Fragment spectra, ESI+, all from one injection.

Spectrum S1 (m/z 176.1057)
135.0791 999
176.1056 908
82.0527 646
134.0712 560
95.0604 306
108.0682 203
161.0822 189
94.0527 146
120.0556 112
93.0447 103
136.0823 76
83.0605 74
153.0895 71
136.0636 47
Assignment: Best ion formula, uncertain: C9H15NNaO+. Another ion of the same compound would help confirm this. Observed at 3 s.
Fragment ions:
135.0791 = C7H12NaO+ loss of C2H3N
176.1056 = C9H15NNaO+ precursor

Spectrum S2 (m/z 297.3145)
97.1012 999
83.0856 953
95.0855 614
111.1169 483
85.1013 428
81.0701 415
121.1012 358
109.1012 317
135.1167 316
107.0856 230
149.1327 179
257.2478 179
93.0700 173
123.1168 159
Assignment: Best ion formula, uncertain: C20H41O+. Observed at 6 s.
Fragment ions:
81.0701 = C6H9+
83.0856 = C6H11+
85.1013 = C6H13+
95.0855 = C7H11+
97.1012 = C7H13+
109.1012 = C8H13+
111.1169 = C8H15+

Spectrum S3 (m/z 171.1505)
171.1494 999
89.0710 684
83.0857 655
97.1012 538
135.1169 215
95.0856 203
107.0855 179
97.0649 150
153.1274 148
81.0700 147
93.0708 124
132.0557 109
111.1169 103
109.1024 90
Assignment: Likely formula C9H18N2O ([M+H]+, ion C9H19N2O+). Observed at 6 s.
Fragment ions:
81.0700 = C6H9+ loss of C3H10N2O
83.0857 = C6H11+ loss of C3H8N2O
89.0710 = C3H9N2O+ loss of C6H10
93.0708 = C7H9+ loss of C2H10N2O
95.0856 = C7H11+ loss of C2H8N2O
97.0649 = C6H9O+ loss of C3H10N2
97.1012 = C7H13+ loss of C2H6N2O
107.0855 = C8H11+ loss of CH8N2O
111.1169 = C8H15+ loss of CH4N2O
171.1494 = C9H19N2O+ precursor

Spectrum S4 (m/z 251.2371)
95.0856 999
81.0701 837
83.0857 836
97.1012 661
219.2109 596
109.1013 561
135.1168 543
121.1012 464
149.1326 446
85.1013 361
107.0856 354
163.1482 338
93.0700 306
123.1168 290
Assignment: Probably FA 16:1 methyl ester, C17H32O2, as [M+H-H2O]+. Observed at 8 s.
Fragment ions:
81.0701 = C6H9+
83.0857 = C6H11+
85.1013 = C6H13+
93.0700 = C7H9+
95.0856 = C7H11+
97.1012 = C7H13+
107.0856 = C8H11+
109.1013 = C8H13+
149.1326 = C11H17+
163.1482 = C12H19+ loss of C5H12O
219.2109 = C16H27+ loss of CH4O

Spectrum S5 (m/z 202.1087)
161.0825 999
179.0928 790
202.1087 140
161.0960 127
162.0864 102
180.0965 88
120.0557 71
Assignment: Ion formula C10H12N5+; adduct and structure open. Observed at 16 s.

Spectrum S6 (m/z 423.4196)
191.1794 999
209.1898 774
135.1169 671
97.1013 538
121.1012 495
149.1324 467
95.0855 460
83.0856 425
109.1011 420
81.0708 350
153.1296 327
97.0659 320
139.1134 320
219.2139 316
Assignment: Likely formula C28H54O2 ([M+H]+, ion C28H55O2+). Likely class: Fatty Acyls. Observed at 18 s.
Fragment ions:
81.0708 = C6H9+
83.0856 = C6H11+
95.0855 = C7H11+
97.1013 = C7H13+
109.1011 = C8H13+
149.1324 = C11H17+
191.1794 = C14H23+
209.1898 = C14H25O+
Candidates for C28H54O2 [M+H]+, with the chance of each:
tetradecyl (Z)-tetradec-9-enoate, CCCCC=CCCCCCCCC(=O)OCCCCCCCCCCCCCC (0.30)
11-methyltridecyl (Z)-tetradec-9-enoate, CCCCC=CCCCCCCCC(=O)OCCCCCCCCCCC(C)CC (0.07)
lauryl palmitoleate, CCCCCCC=CCCCCCCCC(=O)OCCCCCCCCCCCC (0.04)
other (0.59)

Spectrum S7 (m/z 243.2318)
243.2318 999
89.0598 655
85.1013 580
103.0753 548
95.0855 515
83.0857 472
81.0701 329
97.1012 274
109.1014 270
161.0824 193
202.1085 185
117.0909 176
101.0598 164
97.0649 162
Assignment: A weak lead: FA 15:0, C15H30O2, [M+H]+. Observed at 22 s.
Fragment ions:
81.0701 = C6H9+
83.0857 = C6H11+
85.1013 = C6H13+
95.0855 = C7H11+
97.0649 = C6H9O+
97.1012 = C7H13+
101.0598 = C5H9O2+
103.0753 = C5H11O2+
109.1014 = C8H13+
117.0909 = C6H13O2+
243.2318 = C15H31O2+ precursor

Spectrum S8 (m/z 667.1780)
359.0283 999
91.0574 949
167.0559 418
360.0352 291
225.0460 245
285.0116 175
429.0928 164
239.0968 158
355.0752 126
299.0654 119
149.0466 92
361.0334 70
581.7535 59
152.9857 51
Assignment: Reads as siloxane background ion. Observed at 22 s.

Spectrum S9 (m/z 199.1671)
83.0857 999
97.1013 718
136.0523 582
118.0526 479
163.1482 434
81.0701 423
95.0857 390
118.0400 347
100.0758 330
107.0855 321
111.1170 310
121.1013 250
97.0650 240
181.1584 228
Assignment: Unassigned. Observed at 25 s.

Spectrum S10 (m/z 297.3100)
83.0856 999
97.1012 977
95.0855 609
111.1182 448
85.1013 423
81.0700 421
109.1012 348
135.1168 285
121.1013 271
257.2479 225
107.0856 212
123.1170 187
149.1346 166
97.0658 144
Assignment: Small ions: 97.1012 C7H13+, 97.0658 C6H9O+, 95.0855 C7H11+, 85.1013 C6H13+, 83.0856 C6H11+, 81.0700 C6H9+. Observed at 25 s.

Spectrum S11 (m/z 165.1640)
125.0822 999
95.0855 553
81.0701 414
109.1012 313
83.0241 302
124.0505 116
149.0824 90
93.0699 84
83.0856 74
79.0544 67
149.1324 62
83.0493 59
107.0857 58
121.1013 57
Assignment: Ion formula C12H21+; adduct and structure open. Much of the strong signal is not assigned to this ion. Observed at 28 s.

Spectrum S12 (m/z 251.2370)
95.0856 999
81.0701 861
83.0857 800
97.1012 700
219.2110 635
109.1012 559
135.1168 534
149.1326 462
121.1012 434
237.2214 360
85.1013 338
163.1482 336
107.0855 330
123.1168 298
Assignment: Probably FA 16:1 methyl ester, C17H32O2, as [M+H-H2O]+. Observed at 30 s.
Fragment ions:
81.0701 = C6H9+
83.0857 = C6H11+
85.1013 = C6H13+
95.0856 = C7H11+
97.1012 = C7H13+
107.0855 = C8H11+
109.1012 = C8H13+
149.1326 = C11H17+
163.1482 = C12H19+ loss of C5H12O
219.2110 = C16H27+ loss of CH4O
237.2214 = C16H29O+ loss of CH2

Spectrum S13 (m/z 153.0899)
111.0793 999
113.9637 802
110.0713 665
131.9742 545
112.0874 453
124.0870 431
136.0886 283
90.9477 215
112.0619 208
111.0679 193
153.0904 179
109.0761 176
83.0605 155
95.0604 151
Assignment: Mass differences fit C2H2O to 111.0793. Small ions: 109.0761 C6H9N2+, 95.0604 C5H7N2+, 83.0605 C4H7N2+. Observed at 32 s.

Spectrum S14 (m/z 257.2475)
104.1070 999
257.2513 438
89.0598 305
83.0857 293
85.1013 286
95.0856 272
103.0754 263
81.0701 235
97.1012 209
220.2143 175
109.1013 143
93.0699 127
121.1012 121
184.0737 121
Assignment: Ion formula C16H33O2+; adduct and structure open. Likely class: Fatty Acyls. Observed at 32 s.
Fragment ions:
81.0701 = C6H9+
83.0857 = C6H11+
85.1013 = C6H13+
93.0699 = C7H9+
95.0856 = C7H11+
97.1012 = C7H13+
103.0754 = C5H11O2+
109.1013 = C8H13+
Candidates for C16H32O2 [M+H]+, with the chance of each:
Methyl pentadecanoate, CCCCCCCCCCCCCCC(=O)OC (0.30)
other (0.70)

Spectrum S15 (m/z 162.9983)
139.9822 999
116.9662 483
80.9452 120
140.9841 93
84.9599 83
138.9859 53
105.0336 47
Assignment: Reads as inorganic or metal-containing ion. Observed at 37 s.

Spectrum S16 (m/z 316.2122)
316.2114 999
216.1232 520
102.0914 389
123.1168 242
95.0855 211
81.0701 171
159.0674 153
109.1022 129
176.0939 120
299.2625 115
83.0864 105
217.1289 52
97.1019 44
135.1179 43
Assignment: Tentatively COC(=O)CCC(=O)OCCN1C(C)(C)CC(O)CC1(C)C or a related isomer (C16H29NO5, [M+H]+). Observed at 37 s.
Fragment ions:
81.0701 = C6H9+
83.0864 = C6H11+
95.0855 = C7H11+
97.1019 = C7H13+
102.0914 = C5H12NO+
109.1022 = C8H13+
159.0674 = C10H9NO+•
216.1232 = C10H18NO4+
316.2114 = C16H30NO5+ precursor
Candidates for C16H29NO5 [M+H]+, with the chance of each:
COC(=O)CCC(=O)OCCN1C(C)(C)CC(O)CC1(C)C (0.41)
other (0.59)

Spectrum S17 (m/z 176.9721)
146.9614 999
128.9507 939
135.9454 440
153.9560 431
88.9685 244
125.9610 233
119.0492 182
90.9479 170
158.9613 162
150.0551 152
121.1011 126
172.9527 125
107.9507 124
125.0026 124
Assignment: Reads as inorganic or metal-containing ion. Observed at 37 s.

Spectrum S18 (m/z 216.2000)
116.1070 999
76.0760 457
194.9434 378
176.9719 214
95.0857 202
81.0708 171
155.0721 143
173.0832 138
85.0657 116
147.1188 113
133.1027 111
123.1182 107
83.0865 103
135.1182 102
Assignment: Not annotated. Observed at 38 s.

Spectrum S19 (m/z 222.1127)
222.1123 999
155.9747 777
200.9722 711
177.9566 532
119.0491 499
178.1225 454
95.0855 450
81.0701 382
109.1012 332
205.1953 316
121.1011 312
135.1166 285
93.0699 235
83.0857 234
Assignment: Best ion formula, uncertain: C12H16NO3+. Observed at 38 s.
Fragment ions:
81.0701 = C6H9+
83.0857 = C6H11+
93.0699 = C7H9+
95.0855 = C7H11+
109.1012 = C8H13+
119.0491 = C8H7O+
178.1225 = C11H16NO+ loss of CO2
222.1123 = C12H16NO3+ precursor

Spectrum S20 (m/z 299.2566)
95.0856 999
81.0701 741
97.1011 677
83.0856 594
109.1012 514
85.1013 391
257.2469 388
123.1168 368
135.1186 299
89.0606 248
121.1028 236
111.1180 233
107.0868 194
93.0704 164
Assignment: Best ion formula, uncertain: C18H35O3+. Observed at 38 s.
Fragment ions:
81.0701 = C6H9+
83.0856 = C6H11+
85.1013 = C6H13+
93.0704 = C7H9+
95.0856 = C7H11+
97.1011 = C7H13+
109.1012 = C8H13+
257.2469 = C16H33O2+ loss of C2H2O

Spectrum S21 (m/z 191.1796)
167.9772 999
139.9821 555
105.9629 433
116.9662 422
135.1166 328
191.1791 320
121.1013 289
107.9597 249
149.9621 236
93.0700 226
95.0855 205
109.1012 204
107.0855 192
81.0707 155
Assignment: Ion formula C14H23+; adduct and structure open. Another ion of the same compound would help confirm this. Much of the strong signal is not assigned to this ion. Observed at 39 s.

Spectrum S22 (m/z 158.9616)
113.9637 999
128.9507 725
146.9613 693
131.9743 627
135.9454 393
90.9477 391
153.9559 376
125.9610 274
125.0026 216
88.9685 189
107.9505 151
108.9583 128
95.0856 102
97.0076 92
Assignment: Reads as inorganic or metal-containing ion. Observed at 40 s.

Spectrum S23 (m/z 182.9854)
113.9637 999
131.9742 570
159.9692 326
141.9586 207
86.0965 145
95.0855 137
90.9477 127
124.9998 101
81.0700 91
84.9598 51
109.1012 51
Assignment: Reads as inorganic or metal-containing ion. Observed at 40 s.

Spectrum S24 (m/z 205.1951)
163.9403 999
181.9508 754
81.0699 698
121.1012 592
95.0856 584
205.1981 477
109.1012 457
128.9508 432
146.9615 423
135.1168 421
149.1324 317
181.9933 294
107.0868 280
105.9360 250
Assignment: Ion formula C15H25+; adduct and structure open. Possibly formed in the source. Observed at 50 s.

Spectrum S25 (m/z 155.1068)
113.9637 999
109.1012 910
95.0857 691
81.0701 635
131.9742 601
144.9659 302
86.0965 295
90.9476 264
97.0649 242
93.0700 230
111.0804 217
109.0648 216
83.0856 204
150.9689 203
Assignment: Mass differences fit CH2O2 to 109.1012, C2H6O to 109.0648, C2H4O2 to 95.0857. Small ions: 109.1012 C8H13+, 95.0857 C7H11+, 93.0700 C7H9+, 86.0965 C5H12N+, 83.0856 C6H11+, 81.0701 C6H9+. Observed at 53 s.

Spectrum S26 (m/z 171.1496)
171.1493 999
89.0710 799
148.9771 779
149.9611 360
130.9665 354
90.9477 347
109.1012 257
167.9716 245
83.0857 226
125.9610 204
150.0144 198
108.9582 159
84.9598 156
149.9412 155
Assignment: Best ion formula, uncertain: C9H19N2O+. Much of the strong signal is not assigned to this ion. Observed at 53 s.

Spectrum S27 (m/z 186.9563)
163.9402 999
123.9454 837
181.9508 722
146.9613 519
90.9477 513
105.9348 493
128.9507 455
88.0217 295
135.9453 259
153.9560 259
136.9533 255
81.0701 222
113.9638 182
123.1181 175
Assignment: Reads as inorganic or metal-containing ion. Observed at 54 s.

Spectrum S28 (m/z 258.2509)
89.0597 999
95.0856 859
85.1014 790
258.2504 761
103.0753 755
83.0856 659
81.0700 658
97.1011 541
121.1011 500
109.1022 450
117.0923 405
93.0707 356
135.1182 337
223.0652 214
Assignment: Not annotated. Observed at 55 s.

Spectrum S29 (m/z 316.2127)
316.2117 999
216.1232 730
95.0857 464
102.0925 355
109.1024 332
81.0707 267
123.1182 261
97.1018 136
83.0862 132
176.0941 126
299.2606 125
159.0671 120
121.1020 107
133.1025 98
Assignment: Tentatively COC(=O)CCC(=O)OCCN1C(C)(C)CC(O)CC1(C)C or a related isomer (C16H29NO5, [M+H]+). Observed at 57 s.
Fragment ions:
81.0707 = C6H9+
83.0862 = C6H11+
95.0857 = C7H11+
97.1018 = C7H13+
159.0671 = C10H9NO+•
216.1232 = C10H18NO4+
316.2117 = C16H30NO5+ precursor
Candidates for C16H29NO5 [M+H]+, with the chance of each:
COC(=O)CCC(=O)OCCN1C(C)(C)CC(O)CC1(C)C (0.41)
other (0.59)

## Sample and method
Listed for the study as a whole: Homo sapiens, Propionibacterium acnes
Mass spectrometer: Q Exactive
Preparation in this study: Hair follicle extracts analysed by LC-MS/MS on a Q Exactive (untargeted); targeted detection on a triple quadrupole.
Data set: hair follicles propimycin detection
